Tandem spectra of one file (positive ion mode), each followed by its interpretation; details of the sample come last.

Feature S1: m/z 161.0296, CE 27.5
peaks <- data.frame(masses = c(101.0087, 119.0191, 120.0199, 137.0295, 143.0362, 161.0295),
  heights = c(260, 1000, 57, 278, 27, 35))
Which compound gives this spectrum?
Reads as magnesium adduct ion (MgC4H9O5+).

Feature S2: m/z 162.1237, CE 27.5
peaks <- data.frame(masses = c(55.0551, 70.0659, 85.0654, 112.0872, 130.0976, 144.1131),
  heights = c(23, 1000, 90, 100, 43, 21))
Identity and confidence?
Likely formula C6H15N3O2 ([M+H]+, ion C6H16N3O2+).
Peaks: 70.0659 = C4H8N+ (loss of C2H8N2O2) | 85.0654 = C5H9O+ (loss of CH7N3O) | 112.0872 = C5H10N3+ (loss of CH6O2) | 130.0976 = C5H12N3O+ (loss of CH4O)

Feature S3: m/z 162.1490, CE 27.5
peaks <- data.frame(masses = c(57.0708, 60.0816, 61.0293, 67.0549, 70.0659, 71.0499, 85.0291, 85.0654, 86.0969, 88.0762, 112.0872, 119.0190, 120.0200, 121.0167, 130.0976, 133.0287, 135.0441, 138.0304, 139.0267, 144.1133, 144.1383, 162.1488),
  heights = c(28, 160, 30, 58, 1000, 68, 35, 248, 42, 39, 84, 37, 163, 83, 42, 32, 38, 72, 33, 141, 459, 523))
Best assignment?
Likely formula C8H19NO2 ([M+H]+, ion C8H20NO2+).
Peaks: 60.0816 = C3H10N+ (loss of C5H10O2) | 67.0549 = C5H7+ (loss of C3H13NO2) | 70.0659 = C4H8N+ (loss of C4H12O2) | 71.0499 = C4H7O+ (loss of C4H13NO) | 85.0654 = C5H9O+ (loss of C3H11NO) | 86.0969 = C5H12N+ (loss of C3H8O2) | 144.1383 = C8H18NO+ (loss of H2O) | 162.1488 = C8H20NO2+ precursor

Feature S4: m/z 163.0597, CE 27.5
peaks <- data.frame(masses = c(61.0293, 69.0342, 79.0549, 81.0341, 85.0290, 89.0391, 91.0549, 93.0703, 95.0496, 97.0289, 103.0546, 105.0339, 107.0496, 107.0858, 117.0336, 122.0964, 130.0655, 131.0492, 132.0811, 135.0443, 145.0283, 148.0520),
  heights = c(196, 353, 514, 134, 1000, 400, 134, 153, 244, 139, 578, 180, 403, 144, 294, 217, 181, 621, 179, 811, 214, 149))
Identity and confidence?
Small ions: 103.0546 C8H7+, 97.0289 C5H5O2+, 95.0496 C6H7O+, 93.0703 C7H9+, 91.0549 C7H7+, 89.0391 C7H5+, 85.0290 C4H5O2+. No confident formula. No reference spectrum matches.

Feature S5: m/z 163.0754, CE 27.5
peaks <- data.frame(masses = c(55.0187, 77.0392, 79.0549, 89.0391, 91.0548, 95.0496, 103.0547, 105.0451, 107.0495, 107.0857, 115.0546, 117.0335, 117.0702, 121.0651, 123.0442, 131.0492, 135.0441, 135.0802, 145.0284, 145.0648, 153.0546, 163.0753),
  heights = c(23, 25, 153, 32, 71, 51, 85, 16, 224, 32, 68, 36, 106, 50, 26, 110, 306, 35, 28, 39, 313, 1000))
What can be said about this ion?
Ion formula C10H11O2+; adduct and structure open.
Peaks: 55.0187 = C3H3O+ (loss of C7H8O) | 77.0392 = C6H5+ (loss of C4H6O2) | 79.0549 = C6H7+ (loss of C4H4O2) | 89.0391 = C7H5+ (loss of C3H6O2) | 91.0548 = C7H7+ (loss of C3H4O2) | 95.0496 = C6H7O+ (loss of C4H4O) | 103.0547 = C8H7+ (loss of C2H4O2) | 107.0495 = C7H7O+ (loss of C3H4O) | 107.0857 = C8H11+ (loss of C2O2) | 115.0546 = C9H7+ (loss of CH4O2) | 117.0335 = C8H5O+ (loss of C2H6O) | 117.0702 = C9H9+ (loss of CH2O2) | 121.0651 = C8H9O+ (loss of C2H2O) | 123.0442 = C7H7O2+ (loss of C3H4) | 131.0492 = C9H7O+ (loss of CH4O) | 135.0441 = C8H7O2+ (loss of C2H4) | 135.0802 = C9H11O+ (loss of CO) | 145.0648 = C10H9O+ (loss of H2O) | 163.0753 = C10H11O2+ precursor

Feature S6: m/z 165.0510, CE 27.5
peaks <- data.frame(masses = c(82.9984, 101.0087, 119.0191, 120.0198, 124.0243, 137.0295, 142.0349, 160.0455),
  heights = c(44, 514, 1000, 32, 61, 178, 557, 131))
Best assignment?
Reads as magnesium adduct ion (MgC6H9N2O2+).

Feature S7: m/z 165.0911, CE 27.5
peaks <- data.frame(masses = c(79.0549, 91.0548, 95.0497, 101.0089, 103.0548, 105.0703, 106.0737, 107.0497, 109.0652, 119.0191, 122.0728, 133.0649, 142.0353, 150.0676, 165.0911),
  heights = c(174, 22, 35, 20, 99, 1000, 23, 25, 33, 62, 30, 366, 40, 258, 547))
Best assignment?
Likely formula C10H12O2 ([M+H]+, ion C10H13O2+).
Peaks: 79.0549 = C6H7+ (loss of C4H6O2) | 103.0548 = C8H7+ (loss of C2H6O2) | 105.0703 = C8H9+ (loss of C2H4O2) | 133.0649 = C9H9O+ (loss of CH4O) | 150.0676 = C9H10O2+• | 165.0911 = C10H13O2+ precursor

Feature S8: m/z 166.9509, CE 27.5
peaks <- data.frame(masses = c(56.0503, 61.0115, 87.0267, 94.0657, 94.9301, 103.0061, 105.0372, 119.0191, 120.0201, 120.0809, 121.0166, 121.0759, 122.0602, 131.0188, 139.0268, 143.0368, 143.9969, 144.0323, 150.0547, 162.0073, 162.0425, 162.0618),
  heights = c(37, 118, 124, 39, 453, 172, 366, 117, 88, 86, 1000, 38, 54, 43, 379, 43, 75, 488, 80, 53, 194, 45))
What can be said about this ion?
No confident formula. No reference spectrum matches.

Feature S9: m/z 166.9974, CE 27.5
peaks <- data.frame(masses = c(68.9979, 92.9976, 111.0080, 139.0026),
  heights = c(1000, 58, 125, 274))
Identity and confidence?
Best ion formula, uncertain: C7H3O5+.
Peaks: 68.9979 = C3HO2+ (loss of C4H2O3) | 111.0080 = C5H3O3+ (loss of C2O2)

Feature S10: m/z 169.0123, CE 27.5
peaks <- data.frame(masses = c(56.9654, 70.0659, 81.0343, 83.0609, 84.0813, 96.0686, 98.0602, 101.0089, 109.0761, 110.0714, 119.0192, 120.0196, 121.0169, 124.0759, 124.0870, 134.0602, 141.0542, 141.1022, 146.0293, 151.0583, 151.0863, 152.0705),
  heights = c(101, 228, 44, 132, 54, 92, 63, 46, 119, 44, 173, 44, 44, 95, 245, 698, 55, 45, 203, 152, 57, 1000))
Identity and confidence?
No confident formula. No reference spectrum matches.

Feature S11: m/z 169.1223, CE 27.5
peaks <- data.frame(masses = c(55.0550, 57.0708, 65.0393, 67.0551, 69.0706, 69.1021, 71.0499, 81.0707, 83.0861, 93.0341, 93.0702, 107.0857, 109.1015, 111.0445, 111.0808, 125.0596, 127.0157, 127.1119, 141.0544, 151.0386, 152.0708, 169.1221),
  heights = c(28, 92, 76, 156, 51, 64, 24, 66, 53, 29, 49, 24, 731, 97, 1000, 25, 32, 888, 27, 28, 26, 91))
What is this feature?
Likely formula C10H16O2 ([M+H]+, ion C10H17O2+).
Structure candidates for C10H16O2 [M+H]+, most likely first: 2-methyl-2-(2-oxopropyl)cyclohexan-1-one, CC(=O)CC1(C)CCCCC1=O, p=0.05 | 4,5-dimethyloct-4-ene-2,7-dione, CC(=O)CC(C)=C(C)CC(C)=O, p=0.04 | 1-(2,5-dimethyl-3,4-dihydropyran-2-yl)propan-2-one, CC(=O)CC1(C)CCC(C)=CO1, p=0.04 | 4-methylnon-3-ene-2,8-dione, CC(=O)C=C(C)CCCC(C)=O, p=0.03 | something else, p=0.84
Peaks: 57.0708 = C4H9+ (loss of C6H8O2) | 65.0393 = C5H5+ (loss of C5H12O2) | 67.0551 = C5H7+ (loss of C5H10O2) | 69.0706 = C5H9+ (loss of C5H8O2) | 81.0707 = C6H9+ (loss of C4H8O2) | 83.0861 = C6H11+ (loss of C4H6O2) | 93.0702 = C7H9+ (loss of C3H8O2) | 109.1015 = C8H13+ (loss of C2H4O2) | 111.0445 = C6H7O2+ (loss of C4H10) | 111.0808 = C7H11O+ (loss of C3H6O) | 127.1119 = C8H15O+ (loss of C2H2O) | 169.1221 = C10H17O2+ precursor

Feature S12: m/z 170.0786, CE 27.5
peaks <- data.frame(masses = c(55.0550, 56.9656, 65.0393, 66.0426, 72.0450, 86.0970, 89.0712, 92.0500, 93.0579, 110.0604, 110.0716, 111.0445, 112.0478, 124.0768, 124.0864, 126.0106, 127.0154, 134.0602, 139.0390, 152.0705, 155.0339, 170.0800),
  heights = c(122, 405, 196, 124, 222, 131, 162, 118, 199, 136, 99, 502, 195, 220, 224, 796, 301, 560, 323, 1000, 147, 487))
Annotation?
Small ions: 110.0716 C5H8N3+, 89.0712 C3H9N2O+, 86.0970 C5H12N+, 72.0450 C3H6NO+. No confident formula. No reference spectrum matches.

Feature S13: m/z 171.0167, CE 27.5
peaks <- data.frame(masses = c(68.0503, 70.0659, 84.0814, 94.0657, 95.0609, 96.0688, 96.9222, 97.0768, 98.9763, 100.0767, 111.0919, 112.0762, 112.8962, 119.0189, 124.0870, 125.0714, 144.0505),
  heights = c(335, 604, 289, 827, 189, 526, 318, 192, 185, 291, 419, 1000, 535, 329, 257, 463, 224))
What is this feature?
No confident formula. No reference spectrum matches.

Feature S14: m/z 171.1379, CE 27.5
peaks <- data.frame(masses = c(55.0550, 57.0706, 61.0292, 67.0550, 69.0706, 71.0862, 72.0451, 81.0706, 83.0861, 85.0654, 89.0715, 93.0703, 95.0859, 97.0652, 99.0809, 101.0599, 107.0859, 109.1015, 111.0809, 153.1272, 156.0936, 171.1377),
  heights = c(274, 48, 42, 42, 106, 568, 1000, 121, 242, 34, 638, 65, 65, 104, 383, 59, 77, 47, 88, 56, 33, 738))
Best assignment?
Likely formula C10H18O2 ([M+H]+, ion C10H19O2+).
Structure candidates for C10H18O2 [M+H]+, most likely first: 3-methylnonane-2,4-dione, CCCCCC(=O)C(C)C(C)=O, p=0.12 | something else, p=0.88
Peaks: 55.0550 = C4H7+ (loss of C6H12O2) | 57.0706 = C4H9+ (loss of C6H10O2) | 61.0292 = C2H5O2+ (loss of C8H14) | 67.0550 = C5H7+ (loss of C5H12O2) | 69.0706 = C5H9+ (loss of C5H10O2) | 71.0862 = C5H11+ (loss of C5H8O2) | 81.0706 = C6H9+ (loss of C4H10O2) | 83.0861 = C6H11+ (loss of C4H8O2) | 93.0703 = C7H9+ (loss of C3H10O2) | 95.0859 = C7H11+ (loss of C3H8O2) | 97.0652 = C6H9O+ (loss of C4H10O) | 99.0809 = C6H11O+ (loss of C4H8O) | 101.0599 = C5H9O2+ (loss of C5H10) | 107.0859 = C8H11+ (loss of C2H8O2) | 109.1015 = C8H13+ (loss of C2H6O2) | 111.0809 = C7H11O+ (loss of C3H8O) | 153.1272 = C10H17O+ (loss of H2O) | 171.1377 = C10H19O2+ precursor

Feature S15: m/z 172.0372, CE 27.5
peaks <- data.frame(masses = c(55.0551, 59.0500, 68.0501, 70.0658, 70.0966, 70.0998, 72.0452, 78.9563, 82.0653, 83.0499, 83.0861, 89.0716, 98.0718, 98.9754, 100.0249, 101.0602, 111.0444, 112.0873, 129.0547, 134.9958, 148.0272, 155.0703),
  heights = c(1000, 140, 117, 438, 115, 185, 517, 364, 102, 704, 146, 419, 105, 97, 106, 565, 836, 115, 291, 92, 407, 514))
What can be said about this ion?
Small ions: 111.0444 C6H7O2+, 68.0501 C4H6N+. No confident formula. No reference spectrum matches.

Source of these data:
Source given for the study: Scutellaria barbata
Acquired on: Q Exactive
Project: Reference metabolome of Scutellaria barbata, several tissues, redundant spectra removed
